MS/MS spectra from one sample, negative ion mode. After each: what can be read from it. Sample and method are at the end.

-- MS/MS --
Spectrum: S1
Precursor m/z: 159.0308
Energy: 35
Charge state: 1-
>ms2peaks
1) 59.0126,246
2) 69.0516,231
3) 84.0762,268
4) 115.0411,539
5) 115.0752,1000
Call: Losses from the precursor: CO2 to 115.0411. Low-mass fragments fit 115.0411 C5H7O3-. Formula: undetermined. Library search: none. The spectrum may be mixed. Retention 328 s.

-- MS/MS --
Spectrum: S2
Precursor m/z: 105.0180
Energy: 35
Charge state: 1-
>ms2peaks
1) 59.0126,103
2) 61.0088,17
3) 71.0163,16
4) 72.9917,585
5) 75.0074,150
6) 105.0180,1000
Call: Losses from the precursor: CH2O to 75.0074, CH4O to 72.9917, CH2O2 to 59.0126. Formula: undetermined. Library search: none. Retention 363 s.

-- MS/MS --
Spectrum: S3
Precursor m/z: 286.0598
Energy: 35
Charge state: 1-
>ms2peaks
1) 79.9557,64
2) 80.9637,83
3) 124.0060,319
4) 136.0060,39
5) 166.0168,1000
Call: Ion C8H16NO8S-, likely [M-H]- of C8H17NO8S; structure open. Retention 497 s.

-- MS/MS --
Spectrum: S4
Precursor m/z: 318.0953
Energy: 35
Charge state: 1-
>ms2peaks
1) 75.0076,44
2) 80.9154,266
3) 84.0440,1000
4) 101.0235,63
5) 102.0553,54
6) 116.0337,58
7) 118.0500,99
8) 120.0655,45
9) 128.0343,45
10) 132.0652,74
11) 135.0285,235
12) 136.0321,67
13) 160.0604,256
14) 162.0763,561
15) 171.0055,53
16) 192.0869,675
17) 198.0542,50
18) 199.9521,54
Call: Formula: undetermined. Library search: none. Retention 412 s.

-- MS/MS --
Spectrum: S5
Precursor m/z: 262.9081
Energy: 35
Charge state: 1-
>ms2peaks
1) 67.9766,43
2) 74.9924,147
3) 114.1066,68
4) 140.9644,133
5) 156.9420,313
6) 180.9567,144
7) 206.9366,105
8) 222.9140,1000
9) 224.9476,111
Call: Likely inorganic or metal-containing ion. Retention 895 s.

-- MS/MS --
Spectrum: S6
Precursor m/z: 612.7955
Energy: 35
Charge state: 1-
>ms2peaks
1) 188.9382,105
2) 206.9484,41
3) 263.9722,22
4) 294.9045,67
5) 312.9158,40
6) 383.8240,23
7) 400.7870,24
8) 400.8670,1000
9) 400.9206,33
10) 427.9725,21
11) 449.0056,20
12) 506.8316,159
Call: Likely inorganic or metal-containing ion. Retention 939 s.

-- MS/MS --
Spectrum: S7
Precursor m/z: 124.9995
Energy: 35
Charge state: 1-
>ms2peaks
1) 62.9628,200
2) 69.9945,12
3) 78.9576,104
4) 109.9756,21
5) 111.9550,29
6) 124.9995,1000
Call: Likely inorganic or metal-containing ion. Retention 230 s.

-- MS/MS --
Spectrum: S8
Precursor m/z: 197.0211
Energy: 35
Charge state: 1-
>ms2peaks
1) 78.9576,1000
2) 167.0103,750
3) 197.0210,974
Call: Likely inorganic or metal-containing ion. Retention 389 s.

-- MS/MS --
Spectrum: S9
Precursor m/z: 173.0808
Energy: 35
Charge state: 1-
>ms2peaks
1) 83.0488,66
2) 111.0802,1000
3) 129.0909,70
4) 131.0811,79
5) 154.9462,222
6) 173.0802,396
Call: Ion formula probably C8H13O4-. This scan alone may not settle the call. Retention 399 s.

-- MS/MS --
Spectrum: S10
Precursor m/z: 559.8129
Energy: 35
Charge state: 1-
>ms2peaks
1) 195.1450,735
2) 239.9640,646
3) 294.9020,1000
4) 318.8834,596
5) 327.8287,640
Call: Likely inorganic or metal-containing ion. Retention 967 s.

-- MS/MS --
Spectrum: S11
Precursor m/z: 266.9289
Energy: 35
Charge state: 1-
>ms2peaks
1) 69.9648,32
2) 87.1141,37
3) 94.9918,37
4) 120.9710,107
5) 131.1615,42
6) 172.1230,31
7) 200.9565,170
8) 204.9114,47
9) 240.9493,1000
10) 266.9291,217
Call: Likely inorganic or metal-containing ion. Retention 933 s.

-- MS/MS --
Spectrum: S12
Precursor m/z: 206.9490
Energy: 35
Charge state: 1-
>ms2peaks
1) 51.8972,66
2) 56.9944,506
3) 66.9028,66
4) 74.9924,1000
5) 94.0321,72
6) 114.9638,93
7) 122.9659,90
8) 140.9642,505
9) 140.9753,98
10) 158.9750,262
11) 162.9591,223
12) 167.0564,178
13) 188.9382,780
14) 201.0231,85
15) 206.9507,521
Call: Losses from the precursor: H2O to 188.9382, CO2 to 162.9591. Formula: undetermined. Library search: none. Retention 905 s.

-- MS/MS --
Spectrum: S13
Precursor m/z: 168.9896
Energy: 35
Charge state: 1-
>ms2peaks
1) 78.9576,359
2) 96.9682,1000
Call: Likely Dihydroxyacetone phosphate, O=C(CO)COP(=O)(O)O (C3H7O6P, [M-H]-). Retention 525 s.

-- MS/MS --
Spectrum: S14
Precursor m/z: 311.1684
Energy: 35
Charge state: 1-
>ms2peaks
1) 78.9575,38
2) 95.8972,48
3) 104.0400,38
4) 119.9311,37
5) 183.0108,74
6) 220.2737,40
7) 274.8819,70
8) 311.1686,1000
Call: The ion is C17H27O3S-. This scan alone may not settle the call. Retention 811 s.

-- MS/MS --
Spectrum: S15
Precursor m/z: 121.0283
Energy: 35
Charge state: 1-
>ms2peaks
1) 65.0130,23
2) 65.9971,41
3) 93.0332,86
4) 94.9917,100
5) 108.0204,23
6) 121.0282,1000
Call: Losses from the precursor: CO to 93.0332. Low-mass fragments fit 108.0204 C4H2N3O-. Formula: undetermined. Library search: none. Retention 612 s.

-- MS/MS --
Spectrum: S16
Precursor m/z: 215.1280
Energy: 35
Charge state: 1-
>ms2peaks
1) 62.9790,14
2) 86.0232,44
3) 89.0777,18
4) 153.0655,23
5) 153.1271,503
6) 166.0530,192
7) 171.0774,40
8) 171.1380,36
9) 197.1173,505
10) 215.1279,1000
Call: Losses from the precursor: H2O to 197.1173. Low-mass fragments fit 171.0774 C7H11N2O3-. Formula: undetermined. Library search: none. Retention 230 s.

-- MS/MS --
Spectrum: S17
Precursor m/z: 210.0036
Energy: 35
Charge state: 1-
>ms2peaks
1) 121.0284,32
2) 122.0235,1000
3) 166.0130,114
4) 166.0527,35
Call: Ion C8H4NO6-, likely [M-H]- of C8H5NO6; structure open. Retention 738 s.

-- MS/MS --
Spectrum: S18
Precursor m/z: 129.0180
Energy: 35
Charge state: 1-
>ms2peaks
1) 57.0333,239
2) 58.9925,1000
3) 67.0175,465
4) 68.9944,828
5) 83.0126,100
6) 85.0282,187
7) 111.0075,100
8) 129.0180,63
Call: Losses from the precursor: CO2 to 85.0282, CH2O2 to 83.0126. Formula: undetermined. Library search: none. Retention 541 s.

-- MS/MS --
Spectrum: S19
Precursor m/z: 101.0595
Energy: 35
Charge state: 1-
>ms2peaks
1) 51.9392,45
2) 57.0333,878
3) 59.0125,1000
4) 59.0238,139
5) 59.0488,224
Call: Losses from the precursor: C2H2O to 59.0488, C3H6 to 59.0125. Formula: undetermined. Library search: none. Retention 585 s.

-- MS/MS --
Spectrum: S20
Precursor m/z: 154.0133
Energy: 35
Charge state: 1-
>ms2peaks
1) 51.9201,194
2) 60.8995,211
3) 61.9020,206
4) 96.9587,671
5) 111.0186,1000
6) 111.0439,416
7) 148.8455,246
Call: Likely inorganic or metal-containing ion. The spectrum may be mixed. Retention 219 s.

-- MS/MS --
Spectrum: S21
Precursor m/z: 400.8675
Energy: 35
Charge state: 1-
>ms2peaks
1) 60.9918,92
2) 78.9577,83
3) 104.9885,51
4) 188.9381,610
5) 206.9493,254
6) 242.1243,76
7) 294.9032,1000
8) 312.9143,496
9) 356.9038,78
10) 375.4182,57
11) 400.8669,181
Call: Likely inorganic or metal-containing ion. Retention 919 s.

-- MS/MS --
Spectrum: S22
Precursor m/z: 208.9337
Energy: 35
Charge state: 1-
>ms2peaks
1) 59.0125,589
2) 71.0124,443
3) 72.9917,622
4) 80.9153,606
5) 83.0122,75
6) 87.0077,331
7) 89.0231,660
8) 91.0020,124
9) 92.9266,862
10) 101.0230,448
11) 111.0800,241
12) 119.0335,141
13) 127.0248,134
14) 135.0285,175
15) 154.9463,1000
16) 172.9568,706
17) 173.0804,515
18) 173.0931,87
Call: Losses from the precursor: HCl to 172.9568. Formula: undetermined. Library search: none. Retention 409 s.

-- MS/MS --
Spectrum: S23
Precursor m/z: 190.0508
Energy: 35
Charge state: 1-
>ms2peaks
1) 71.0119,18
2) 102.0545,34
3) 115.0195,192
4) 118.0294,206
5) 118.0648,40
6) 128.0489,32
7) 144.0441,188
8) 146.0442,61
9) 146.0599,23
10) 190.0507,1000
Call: Ion formula probably C10H8NO3-. Retention 271 s.
Peak formulas, by exact mass: 118.0294: C7H4NO- loss of C3H4O2; 190.0507: precursor

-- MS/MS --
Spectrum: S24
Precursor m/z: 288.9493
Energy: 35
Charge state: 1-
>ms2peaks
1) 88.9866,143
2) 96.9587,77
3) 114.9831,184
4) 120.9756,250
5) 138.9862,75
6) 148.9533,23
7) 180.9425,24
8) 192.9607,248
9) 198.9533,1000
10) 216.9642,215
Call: Likely inorganic or metal-containing ion. Retention 633 s.

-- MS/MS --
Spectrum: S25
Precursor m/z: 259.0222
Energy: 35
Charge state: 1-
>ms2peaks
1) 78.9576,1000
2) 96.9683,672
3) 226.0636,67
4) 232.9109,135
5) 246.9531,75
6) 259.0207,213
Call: Ion formula probably C6H12O9P-. Retention 619 s.

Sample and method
Species: Mus musculus
MS platform: Thermo Q Exactive Orbitrap
Treatment: 13C-glucose infusion of dam for 3 hours
Time: embryonic day 10
Material: fetal heart
Health: diabetic pregnancy (hyperglycemic)
Genotype: Akita diabetic dam
Study: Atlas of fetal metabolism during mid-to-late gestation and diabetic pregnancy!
